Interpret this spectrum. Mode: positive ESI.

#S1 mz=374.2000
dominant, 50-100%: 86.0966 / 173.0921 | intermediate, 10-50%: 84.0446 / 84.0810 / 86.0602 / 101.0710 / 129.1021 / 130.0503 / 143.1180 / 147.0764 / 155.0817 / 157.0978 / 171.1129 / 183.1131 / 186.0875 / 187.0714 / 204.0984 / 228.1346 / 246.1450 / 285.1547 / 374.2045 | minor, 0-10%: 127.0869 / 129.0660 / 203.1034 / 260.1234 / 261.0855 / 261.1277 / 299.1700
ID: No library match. No confident formula. Fragments with one fitting formula: 173.0921 C7H13N2O3+, 171.1129 C8H15N2O2+, 155.0817 C7H11N2O2+, 147.0764 C5H11N2O3+, 143.1180 C7H15N2O+, 130.0503 C5H8NO3+, 129.0660 C5H9N2O2+, 127.0869 C6H11N2O+, 101.0710 C4H9N2O+, 86.0966 C5H12N+, 86.0602 C4H8NO+, 84.0810 C5H10N+, 84.0446 C4H6NO+. Often a marker: 86.0966 (leucine or isoleucine immonium), 84.0810 (lysine or pipecolate immonium), 84.0446 (glutamate or glutamine fragment); isomers are possible. Retention 0.5 min.

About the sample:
Organism or sample type: Pseudomonas sp. 1606
MS platform: Q Exactive
Preparation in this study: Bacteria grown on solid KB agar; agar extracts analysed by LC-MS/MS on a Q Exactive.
Sample: time: 24 h
Title: Pseud Bac interaction
